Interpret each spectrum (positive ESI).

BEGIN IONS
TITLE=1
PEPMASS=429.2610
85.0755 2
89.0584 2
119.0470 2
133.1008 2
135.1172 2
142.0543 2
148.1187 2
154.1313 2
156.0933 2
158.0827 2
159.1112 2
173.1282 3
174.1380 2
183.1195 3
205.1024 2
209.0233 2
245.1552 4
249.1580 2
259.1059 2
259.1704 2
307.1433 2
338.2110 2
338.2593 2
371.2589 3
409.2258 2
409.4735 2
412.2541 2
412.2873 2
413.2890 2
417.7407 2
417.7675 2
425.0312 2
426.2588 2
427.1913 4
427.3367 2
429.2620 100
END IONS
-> Ion formula probably C24H38NaO5+. A better scan would help confirm this. Observed at 4.5 min.

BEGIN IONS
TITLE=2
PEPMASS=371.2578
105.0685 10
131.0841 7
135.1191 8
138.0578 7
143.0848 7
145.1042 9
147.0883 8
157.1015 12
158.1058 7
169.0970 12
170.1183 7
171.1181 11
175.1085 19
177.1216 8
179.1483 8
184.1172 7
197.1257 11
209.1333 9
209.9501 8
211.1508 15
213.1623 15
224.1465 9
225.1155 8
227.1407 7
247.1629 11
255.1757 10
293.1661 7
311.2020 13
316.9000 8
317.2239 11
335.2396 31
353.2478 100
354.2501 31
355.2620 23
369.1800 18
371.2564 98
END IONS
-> Composition C24H35O3+; not identified further. Observed at 4.5 min.

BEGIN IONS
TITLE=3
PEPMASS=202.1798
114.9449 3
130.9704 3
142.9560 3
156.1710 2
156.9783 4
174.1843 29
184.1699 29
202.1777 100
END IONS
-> Mass differences fit H2O to 184.1699, CO to 174.1843. Candidate ion formulas, none certain: C11H24NO2+ (54% of fragment height). Top candidate: [M+H]+ of C11H23NO2. Under C11H24NO2+: fragments: 184.1699 C11H22NO+, 174.1843 C10H24NO+. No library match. Observed at 4.5 min.

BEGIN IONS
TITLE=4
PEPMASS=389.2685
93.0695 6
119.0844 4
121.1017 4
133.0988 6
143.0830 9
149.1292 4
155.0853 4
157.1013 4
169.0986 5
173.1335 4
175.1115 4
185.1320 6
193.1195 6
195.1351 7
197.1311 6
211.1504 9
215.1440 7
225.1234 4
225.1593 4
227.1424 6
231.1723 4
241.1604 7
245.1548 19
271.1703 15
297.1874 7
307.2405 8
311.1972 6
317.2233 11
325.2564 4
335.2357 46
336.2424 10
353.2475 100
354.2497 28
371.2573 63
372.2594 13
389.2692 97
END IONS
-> Composition C24H37O4+; not identified further. Likely class: Steroids and steroid derivatives. A better scan would help confirm this. Observed at 4.5 min.
Peaks:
93.0695: C7H9+
119.0844: C9H11+
155.0853: C12H11+
175.1115: C12H15O+
185.1320: C14H17+
197.1311: C15H17+
227.1424: C16H19O+
307.2405: C23H31+ (loss of CH6O4)
335.2357: C24H31O+ (loss of 3 H2O)
336.2424: C24H32O+•
353.2475: C24H33O2+ (loss of 2 H2O)
371.2573: C24H35O3+ (loss of H2O)
389.2692: C24H37O4+ (precursor)
Ranked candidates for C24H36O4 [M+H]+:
3,12-Diketocholanic acid, CC(CCC(=O)O)C1CCC2C3CCC4CC(=O)CCC4(C)C3CC(=O)C12C 0.41
9(11),(5beta)-Cholenic acid-3alpha-ol-12-one, CC(CCC(=O)O)C1CCC2C3CCC4CC(O)CCC4(C)C3=CC(=O)C12C 0.07
3alpha-Hydroxy-15-oxo-5beta-chol-8-en-24-oic Acid, CC(CCC(=O)O)C1CC(=O)C2C3=C(CCC21C)C1(C)CCC(O)CC1CC3 0.07
not listed 0.45

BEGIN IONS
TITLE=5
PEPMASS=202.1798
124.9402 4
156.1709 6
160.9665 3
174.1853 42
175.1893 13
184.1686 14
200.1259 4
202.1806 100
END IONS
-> Likely formula C11H23NO2 ([M+H]+, ion C11H24NO2+). A better scan would help confirm this. Observed at 4.5 min.
Peaks:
174.1853: C10H24NO+ (loss of CO)
184.1686: C11H22NO+ (loss of H2O)
202.1806: C11H24NO2+ (precursor)

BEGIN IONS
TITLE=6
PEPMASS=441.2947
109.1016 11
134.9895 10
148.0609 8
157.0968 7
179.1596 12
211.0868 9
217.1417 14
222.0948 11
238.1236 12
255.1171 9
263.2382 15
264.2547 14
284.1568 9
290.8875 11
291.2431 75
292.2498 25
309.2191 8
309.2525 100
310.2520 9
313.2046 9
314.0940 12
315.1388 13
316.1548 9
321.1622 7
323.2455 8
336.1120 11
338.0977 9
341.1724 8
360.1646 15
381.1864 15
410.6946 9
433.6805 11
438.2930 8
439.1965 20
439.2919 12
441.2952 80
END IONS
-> Mass differences fit C5H8O4 to 309.2525. Small ions: 157.0968 C7H13N2O2+, 109.1016 C8H13+. Candidate ion formulas, none certain: C23H41N2O6+ (41% of fragment height). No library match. Observed at 4.6 min.

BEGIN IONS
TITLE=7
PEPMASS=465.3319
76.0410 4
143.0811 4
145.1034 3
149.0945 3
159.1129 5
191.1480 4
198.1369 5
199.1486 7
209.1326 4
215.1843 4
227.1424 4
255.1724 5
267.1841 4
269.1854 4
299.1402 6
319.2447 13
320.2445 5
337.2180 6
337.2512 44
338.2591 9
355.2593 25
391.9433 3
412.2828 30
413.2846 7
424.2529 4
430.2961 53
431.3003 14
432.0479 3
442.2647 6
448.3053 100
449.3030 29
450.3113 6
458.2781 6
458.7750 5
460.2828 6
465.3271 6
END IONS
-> Likely formula C26H41NO5 ([M+NH4]+, ion C26H45N2O5+). Likely class: Steroids and steroid derivatives. Observed at 4.6 min.
Peaks:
159.1129: C7H15N2O2+
199.1486: C15H19+
227.1424: C16H19O+
255.1724: C18H23O+
337.2512: C24H33O+
355.2593: C19H35N2O4+
412.2828: C26H38NO3+ (loss of 2 H2O + NH3)
430.2961: C26H40NO4+ (loss of H2O + NH3)
448.3053: C26H42NO5+ (loss of NH3)
465.3271: C26H45N2O5+ (precursor)
Ranked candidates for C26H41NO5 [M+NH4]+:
CC(CCC(=O)OCCN)C1CCC2C3C(=O)CC4CC(O)CCC4(C)C3CC(=O)C12C (in silico) 0.07
7-oxo-glycolithocholate, CC(CCC(=O)NCC(=O)O)C1CCC2C3C(=O)CC4CC(O)CCC4(C)C3CCC12C 0.04
not listed 0.89

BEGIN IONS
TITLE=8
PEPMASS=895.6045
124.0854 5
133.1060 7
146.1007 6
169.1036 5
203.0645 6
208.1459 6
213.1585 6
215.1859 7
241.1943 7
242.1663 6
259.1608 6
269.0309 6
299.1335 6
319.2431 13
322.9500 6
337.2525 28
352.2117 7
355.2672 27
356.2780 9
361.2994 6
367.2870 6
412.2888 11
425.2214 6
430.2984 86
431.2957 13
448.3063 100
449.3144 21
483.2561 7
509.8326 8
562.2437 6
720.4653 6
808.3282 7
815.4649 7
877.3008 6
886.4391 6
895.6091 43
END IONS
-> Ion formula probably C52H83N2O10+. Observed at 4.6 min.
Peaks:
213.1585: C11H21N2O2+
241.1943: C18H25+
299.1335: C11H23O9+
337.2525: C24H33O+
352.2117: C19H30NO5+
356.2780: C20H38NO4+
412.2888: C19H42NO8+
425.2214: C28H29N2O2+
430.2984: C29H38N2O+•
448.3063: C26H42NO5+
449.3144: C29H41N2O2+
483.2561: C25H39O9+
720.4653: C40H66NO10+
895.6091: C52H83N2O10+ (precursor)

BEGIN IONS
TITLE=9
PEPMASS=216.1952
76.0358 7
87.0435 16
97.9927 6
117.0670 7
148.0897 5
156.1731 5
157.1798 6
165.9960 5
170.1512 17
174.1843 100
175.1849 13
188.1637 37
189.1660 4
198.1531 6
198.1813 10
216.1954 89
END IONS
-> Likely formula C12H25NO2 ([M+H]+, ion C12H26NO2+). Likely class: Carboxylic acids and derivatives. A better scan would help confirm this. Observed at 4.6 min.
Peaks:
87.0435: C4H7O2+
174.1843: C10H24NO+ (loss of C2H2O)
188.1637: C10H22NO2+ (loss of C2H4)
216.1954: C12H26NO2+ (precursor)
Ranked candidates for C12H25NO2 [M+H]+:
CCCCCCCCN(CCO)C(C)=O (in silico) 0.18
not listed 0.82

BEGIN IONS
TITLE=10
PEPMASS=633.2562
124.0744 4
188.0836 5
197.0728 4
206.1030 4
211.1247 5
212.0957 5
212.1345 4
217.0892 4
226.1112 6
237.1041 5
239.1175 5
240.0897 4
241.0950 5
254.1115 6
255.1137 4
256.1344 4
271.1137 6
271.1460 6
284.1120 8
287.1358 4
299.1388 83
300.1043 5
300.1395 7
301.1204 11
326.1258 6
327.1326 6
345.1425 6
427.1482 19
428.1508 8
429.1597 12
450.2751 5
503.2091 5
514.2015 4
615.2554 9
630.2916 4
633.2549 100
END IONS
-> Ion formula probably C33H37N4O9+. This spectrum alone may not be enough to confirm it. Observed at 4.6 min.
Peaks:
239.1175: C15H15N2O+
254.1115: C11H16N3O4+
271.1137: C8H19N2O8+
271.1460: C21H19+
284.1120: C13H18NO6+
299.1388: C17H19N2O3+
300.1043: C8H18N3O9+
327.1326: C18H19N2O4+
345.1425: C18H21N2O5+
427.1482: C22H23N2O7+
429.1597: C17H25N4O9+
503.2091: C31H27N4O3+
633.2549: C33H37N4O9+ (precursor)

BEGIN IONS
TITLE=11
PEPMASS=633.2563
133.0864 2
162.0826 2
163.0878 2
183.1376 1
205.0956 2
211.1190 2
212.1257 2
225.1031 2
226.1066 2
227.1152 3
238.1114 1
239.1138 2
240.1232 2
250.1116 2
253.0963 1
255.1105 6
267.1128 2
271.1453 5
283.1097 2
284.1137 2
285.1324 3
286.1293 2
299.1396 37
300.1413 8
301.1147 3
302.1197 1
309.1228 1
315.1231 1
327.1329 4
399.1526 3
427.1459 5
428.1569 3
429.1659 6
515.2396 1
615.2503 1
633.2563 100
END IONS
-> Ion formula probably C33H37N4O9+. Observed at 4.7 min.
Peaks:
205.0956: C11H13N2O2+
211.1190: C9H15N4O2+
226.1066: C11H16NO4+
239.1138: C10H15N4O3+
240.1232: C12H18NO4+
255.1105: C12H17NO5+•
267.1128: C16H15N2O2+
299.1396: C17H19N2O3+
309.1228: C18H17N2O3+
327.1329: C18H19N2O4+
399.1526: C21H23N2O6+
427.1459: C17H23N4O9+
429.1659: C22H25N2O7+
633.2563: C33H37N4O9+ (precursor)

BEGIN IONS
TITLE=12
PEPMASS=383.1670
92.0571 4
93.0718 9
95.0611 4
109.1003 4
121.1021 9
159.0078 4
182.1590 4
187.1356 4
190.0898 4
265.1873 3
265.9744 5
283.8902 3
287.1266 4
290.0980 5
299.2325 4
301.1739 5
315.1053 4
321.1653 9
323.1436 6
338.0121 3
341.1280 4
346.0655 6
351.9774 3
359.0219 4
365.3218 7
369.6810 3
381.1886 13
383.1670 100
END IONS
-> Ion formula probably C17H28NaO8+. Observed at 4.7 min.

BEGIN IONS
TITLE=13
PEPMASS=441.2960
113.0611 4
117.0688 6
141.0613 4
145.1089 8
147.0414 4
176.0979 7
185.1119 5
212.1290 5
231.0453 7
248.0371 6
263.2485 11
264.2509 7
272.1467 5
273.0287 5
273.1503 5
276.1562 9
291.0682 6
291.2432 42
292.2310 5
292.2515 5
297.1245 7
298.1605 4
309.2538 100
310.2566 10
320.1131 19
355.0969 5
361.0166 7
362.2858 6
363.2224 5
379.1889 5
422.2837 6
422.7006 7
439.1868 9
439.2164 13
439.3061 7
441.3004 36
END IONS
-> Mass differences fit C5H8O4 to 309.2538. Small ions: 117.0688 C9H9+. Candidate ion formulas, none certain: C23H41N2O6+ (41% of fragment height). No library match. Observed at 4.7 min.

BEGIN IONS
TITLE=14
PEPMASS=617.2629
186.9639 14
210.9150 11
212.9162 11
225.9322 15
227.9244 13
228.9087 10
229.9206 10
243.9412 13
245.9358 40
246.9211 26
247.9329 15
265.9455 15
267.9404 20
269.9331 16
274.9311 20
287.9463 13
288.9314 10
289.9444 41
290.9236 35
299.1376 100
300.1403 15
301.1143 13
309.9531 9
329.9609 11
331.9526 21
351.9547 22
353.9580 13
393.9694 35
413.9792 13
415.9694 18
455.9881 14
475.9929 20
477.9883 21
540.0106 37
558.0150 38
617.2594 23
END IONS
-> Ion formula probably C33H37N4O8+. A better scan would help confirm this. Some main peaks are unassigned, so the spectrum may be mixed. Observed at 4.7 min.

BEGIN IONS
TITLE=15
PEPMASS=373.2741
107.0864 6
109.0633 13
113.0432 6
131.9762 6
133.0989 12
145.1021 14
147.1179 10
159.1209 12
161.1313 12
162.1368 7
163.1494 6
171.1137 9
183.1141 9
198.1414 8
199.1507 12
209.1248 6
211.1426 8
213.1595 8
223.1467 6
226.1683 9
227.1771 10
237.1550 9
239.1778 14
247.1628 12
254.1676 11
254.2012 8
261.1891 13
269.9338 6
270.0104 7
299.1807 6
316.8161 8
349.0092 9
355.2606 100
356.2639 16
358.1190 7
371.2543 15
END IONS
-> Composition C24H37O3+; not identified further. Observed at 4.7 min.

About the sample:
Source: Homo sapiens
Acquired on: maXis impact HD
Preparation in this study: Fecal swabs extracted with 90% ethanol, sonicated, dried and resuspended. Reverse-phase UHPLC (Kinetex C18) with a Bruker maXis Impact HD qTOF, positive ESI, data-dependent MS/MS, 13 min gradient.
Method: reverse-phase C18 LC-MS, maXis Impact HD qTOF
Material: stool (fecal swab)
Extract: 90% ethanol-water
Dataset: American Gut Phase 1 - Metabolomics
MassIVE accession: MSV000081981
